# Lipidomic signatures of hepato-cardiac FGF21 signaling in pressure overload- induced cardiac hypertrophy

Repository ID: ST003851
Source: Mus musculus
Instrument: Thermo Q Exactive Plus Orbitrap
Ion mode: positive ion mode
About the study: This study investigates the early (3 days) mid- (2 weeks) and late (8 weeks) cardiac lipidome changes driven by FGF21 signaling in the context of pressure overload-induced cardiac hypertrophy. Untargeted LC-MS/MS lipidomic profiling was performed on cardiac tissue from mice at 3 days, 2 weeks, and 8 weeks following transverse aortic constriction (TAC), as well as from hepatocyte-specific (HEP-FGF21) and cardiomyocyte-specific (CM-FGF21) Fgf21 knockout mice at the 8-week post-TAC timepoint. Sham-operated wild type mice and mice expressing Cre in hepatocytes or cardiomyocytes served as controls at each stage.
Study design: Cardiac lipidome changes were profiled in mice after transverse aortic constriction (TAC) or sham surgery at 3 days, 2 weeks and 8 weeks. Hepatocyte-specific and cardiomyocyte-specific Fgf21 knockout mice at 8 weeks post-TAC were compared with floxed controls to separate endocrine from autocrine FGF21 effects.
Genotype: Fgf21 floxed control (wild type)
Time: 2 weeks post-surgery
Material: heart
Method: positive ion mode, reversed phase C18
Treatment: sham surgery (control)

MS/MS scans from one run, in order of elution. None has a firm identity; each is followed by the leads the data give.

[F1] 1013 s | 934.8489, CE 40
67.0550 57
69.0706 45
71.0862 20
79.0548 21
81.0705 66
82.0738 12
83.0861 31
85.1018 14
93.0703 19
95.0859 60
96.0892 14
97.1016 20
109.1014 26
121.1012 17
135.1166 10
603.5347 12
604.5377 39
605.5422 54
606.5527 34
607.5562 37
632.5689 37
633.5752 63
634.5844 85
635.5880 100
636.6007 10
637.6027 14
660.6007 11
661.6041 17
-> By mass alone: 135.1166 C10H15+, 121.1012 C9H13+, 109.1014 C8H13+, 97.1016 C7H13+, 95.0859 C7H11+, 93.0703 C7H9+, 85.1018 C6H13+, 83.0861 C6H11+, 81.0705 C6H9+, 79.0548 C6H7+, 71.0862 C5H11+, 69.0706 C5H9+, 67.0550 C5H7+. The spectrum may be mixed.

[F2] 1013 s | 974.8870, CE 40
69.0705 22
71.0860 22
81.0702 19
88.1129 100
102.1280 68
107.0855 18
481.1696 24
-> By mass alone: 107.0855 C8H11+, 102.1280 C6H16N+, 88.1129 C5H14N+, 81.0702 C6H9+, 71.0860 C5H11+, 69.0705 C5H9+. The spectrum may be mixed.

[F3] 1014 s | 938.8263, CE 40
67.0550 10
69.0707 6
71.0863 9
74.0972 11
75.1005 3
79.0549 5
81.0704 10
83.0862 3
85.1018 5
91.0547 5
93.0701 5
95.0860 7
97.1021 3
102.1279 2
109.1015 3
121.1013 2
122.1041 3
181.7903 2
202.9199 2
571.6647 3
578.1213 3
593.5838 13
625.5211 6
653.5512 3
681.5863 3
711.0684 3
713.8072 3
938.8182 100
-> Ion formula probably C59H110NaO6+. What was isolated is the M+1 isotope of that ion. The spectrum may be mixed.

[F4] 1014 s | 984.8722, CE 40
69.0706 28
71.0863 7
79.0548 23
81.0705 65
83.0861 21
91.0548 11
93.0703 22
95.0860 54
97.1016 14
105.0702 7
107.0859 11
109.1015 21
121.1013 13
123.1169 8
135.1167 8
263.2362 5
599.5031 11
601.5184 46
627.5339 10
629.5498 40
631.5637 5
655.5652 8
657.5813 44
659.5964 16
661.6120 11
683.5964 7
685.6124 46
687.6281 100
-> By mass alone: 135.1167 C10H15+, 123.1169 C9H15+, 121.1013 C9H13+, 109.1015 C8H13+, 107.0859 C8H11+, 105.0702 C8H9+, 97.1016 C7H13+, 95.0860 C7H11+, 93.0703 C7H9+, 91.0548 C7H7+, 83.0861 C6H11+, 81.0705 C6H9+, 79.0548 C6H7+, 71.0863 C5H11+, 69.0706 C5H9+. The spectrum may be mixed.

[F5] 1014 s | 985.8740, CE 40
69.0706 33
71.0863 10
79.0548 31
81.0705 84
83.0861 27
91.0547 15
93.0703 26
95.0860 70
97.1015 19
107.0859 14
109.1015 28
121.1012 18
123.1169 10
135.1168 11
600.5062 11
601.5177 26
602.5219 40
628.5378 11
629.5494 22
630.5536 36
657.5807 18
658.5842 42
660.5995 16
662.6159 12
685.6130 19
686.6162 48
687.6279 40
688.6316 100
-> By mass alone: 135.1168 C10H15+, 123.1169 C9H15+, 121.1012 C9H13+, 109.1015 C8H13+, 107.0859 C8H11+, 97.1015 C7H13+, 95.0860 C7H11+, 93.0703 C7H9+, 91.0547 C7H7+, 83.0861 C6H11+, 81.0705 C6H9+, 79.0548 C6H7+, 71.0863 C5H11+, 69.0706 C5H9+. The spectrum may be mixed.

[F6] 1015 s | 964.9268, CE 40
67.0550 6 C5H7+
69.0707 4
71.0861 3
74.0971 7
75.1002 1
79.0552 3
81.0704 5 C6H9+
83.0861 2
85.1018 21 C6H13+
88.1127 4
91.0548 2
93.0702 3
95.0859 7 C7H11+
97.1016 2
102.1281 100
105.0692 1
109.1014 3
199.8128 1
331.6708 1
400.0387 1
447.1275 1
619.5995 1
683.5916 1
684.5999 2
-> Ion formula probably C61H122NO6+. The spectrum may be mixed.

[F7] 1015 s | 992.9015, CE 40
69.0706 46 C5H9+
71.0862 18 C5H11+
79.0548 12 C6H7+
81.0704 26 C6H9+
83.0860 36 C6H11+
85.1016 34 C6H13+
88.1125 42 C5H14N+
91.0547 15 C7H7+
93.0705 11 C7H9+
95.0860 28 C7H11+
97.1016 35 C7H13+
102.1280 100 C6H16N+
103.1314 20
105.0704 9 C8H9+
107.0859 5 C8H11+
109.1014 8 C8H13+
111.1169 11 C8H15+
119.0856 7 C9H11+
121.1015 7 C9H13+
131.0859 10 C10H11+
149.1327 6 C11H17+
313.2516 13
645.6180 97 C43H81O3+
649.5309 5
651.5352 15 C43H71O4+
693.6183 26 C47H81O3+
695.6339 6 C47H83O3+
862.3337 6
-> Ion formula probably C65H118NO5+. Another ion of the same compound would help confirm this.

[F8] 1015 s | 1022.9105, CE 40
74.0972 42
79.0549 58 C6H7+
81.0705 81 C6H9+
83.0860 28 C6H11+
88.1125 21
91.0547 77 C7H7+
93.0701 43 C7H9+
95.0860 72 C7H11+
97.1017 23 C7H13+
105.0703 34 C8H9+
107.0860 20 C8H11+
109.1014 26 C8H13+
117.0701 27 C9H9+
119.0857 35 C9H11+
121.1015 20 C9H13+
131.0855 34 C10H11+
133.1013 17 C10H13+
145.1012 16 C11H13+
313.2523 21 C22H33O+
651.5332 48 C43H71O4+
673.6102 29
675.6255 100
679.5648 32 C45H75O4+
695.5943 26
701.6436 23 C46H85O4+
723.6289 28 C48H83O4+
937.8071 35 C60H107NO6+•
964.8250 17
-> Ion formula probably C66H120NO6+. This scan alone may not settle the call.

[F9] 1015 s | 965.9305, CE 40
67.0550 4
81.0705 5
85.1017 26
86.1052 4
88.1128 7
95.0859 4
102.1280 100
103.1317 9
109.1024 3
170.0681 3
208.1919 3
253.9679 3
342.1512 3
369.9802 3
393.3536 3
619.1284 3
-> Ion formula probably C61H122NO6+. What was isolated is the M+1 isotope of that ion.

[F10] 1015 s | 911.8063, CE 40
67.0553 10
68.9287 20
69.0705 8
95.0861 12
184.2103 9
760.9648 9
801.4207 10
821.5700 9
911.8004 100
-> Ion formula probably C57H108NaO6+. This scan alone may not settle the call.

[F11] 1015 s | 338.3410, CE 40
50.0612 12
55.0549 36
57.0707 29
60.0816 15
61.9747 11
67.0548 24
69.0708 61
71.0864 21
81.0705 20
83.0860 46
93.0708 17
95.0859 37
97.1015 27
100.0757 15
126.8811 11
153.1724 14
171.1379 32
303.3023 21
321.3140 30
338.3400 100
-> Ranked ion formulas (unconfirmed): C22H44NO+ (score 0.92, explains 68%). The first would be C22H43NO as [M+H]+. Assuming C22H44NO+: assigned ions: 100.0757 C5H10NO+, 97.1015 C7H13+, 95.0859 C7H11+, 93.0708 C7H9+, 83.0860 C6H11+, 81.0705 C6H9+, 71.0864 C5H11+, 69.0708 C5H9+, 67.0548 C5H7+, 60.0816 C3H10N+, 57.0707 C4H9+, 55.0549 C4H7+.

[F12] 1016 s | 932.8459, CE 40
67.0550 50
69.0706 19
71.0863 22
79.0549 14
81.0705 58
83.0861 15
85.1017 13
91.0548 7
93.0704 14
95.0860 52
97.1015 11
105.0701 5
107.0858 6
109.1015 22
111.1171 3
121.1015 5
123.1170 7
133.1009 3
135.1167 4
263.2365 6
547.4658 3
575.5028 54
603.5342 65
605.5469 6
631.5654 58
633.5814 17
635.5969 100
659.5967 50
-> By mass alone: 123.1170 C9H15+, 121.1015 C9H13+, 109.1015 C8H13+, 107.0858 C8H11+, 97.1015 C7H13+, 95.0860 C7H11+, 93.0704 C7H9+, 91.0548 C7H7+, 85.1017 C6H13+, 83.0861 C6H11+, 81.0705 C6H9+, 79.0549 C6H7+, 71.0863 C5H11+, 69.0706 C5H9+, 67.0550 C5H7+. The spectrum may be mixed.

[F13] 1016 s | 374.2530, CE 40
58.0659 23 C3H8N+
60.0816 29 C3H10N+
74.0971 15 C4H12N+
79.9952 6
88.1126 100 C5H14N+
91.0546 20 C7H7+
102.1281 32 C6H16N+
105.0703 22 C8H9+
109.1016 6 C8H13+
119.0854 15 C9H11+
133.0647 34 C9H9O+
240.2683 8 C16H34N+
335.7998 6
358.6772 6
-> Ion formula probably C19H36NO6+. The spectrum may be mixed.

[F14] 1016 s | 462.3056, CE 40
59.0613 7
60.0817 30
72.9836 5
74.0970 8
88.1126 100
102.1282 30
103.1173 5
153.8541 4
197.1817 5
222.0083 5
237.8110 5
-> By mass alone: 102.1282 C6H16N+, 88.1126 C5H14N+, 74.0970 C4H12N+, 60.0817 C3H10N+, 59.0613 C2H7N2+.

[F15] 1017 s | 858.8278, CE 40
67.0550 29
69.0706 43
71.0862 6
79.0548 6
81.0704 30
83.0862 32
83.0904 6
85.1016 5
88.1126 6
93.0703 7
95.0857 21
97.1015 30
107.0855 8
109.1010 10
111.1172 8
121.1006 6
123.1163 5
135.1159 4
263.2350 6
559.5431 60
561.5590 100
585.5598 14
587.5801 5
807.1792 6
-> By mass alone: 121.1006 C9H13+, 111.1172 C8H15+, 109.1010 C8H13+, 107.0855 C8H11+, 97.1015 C7H13+, 95.0857 C7H11+, 93.0703 C7H9+, 88.1126 C5H14N+, 85.1016 C6H13+, 83.0862 C6H11+, 81.0704 C6H9+, 79.0548 C6H7+, 71.0862 C5H11+, 69.0706 C5H9+, 67.0550 C5H7+.

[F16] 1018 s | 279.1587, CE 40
57.0708 13 C4H9+
107.0854 3
121.0287 4
139.1420 2
149.0231 100 C8H5O3+
219.0570 5
227.9312 3
-> [M+H]+ of C16H22O4; probably Dibutyl phthalate, CCCCOC(=O)c1ccccc1C(=O)OCCCC or a near isomer. Class: Benzene and substituted derivatives.
Candidates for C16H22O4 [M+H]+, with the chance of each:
  Dibutyl phthalate, CCCCOC(=O)c1ccccc1C(=O)OCCCC (0.82)
  Diisobutyl phthalate, CC(C)COC(=O)c1ccccc1C(=O)OCC(C)C (0.06)
  something else (0.12)

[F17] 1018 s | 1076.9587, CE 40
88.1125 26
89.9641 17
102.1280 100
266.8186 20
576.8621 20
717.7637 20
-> By mass alone: 102.1280 C6H16N+, 88.1125 C5H14N+.

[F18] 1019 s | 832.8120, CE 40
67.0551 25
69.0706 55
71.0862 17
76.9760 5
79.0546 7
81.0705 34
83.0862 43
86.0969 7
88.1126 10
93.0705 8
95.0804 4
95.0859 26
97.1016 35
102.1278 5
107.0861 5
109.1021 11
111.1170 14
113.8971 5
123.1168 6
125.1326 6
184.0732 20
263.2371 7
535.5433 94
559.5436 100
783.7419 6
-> By mass alone: 125.1326 C9H17+, 123.1168 C9H15+, 111.1170 C8H15+, 109.1021 C8H13+, 97.1016 C7H13+, 95.0859 C7H11+, 93.0705 C7H9+, 88.1126 C5H14N+, 86.0969 C5H12N+, 83.0862 C6H11+, 81.0705 C6H9+, 79.0546 C6H7+, 71.0862 C5H11+, 69.0706 C5H9+, 67.0551 C5H7+.

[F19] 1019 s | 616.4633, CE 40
57.0707 24 C4H9+
61.9434 12
68.9725 11
71.0861 23 C5H11+
85.1018 28 C6H13+
88.1125 60
89.0602 100 C4H9O2+
102.1279 28
133.0860 59 C6H13O3+
195.0994 11
200.1773 13
480.7089 16
-> Ion formula probably C30H66NO11+.
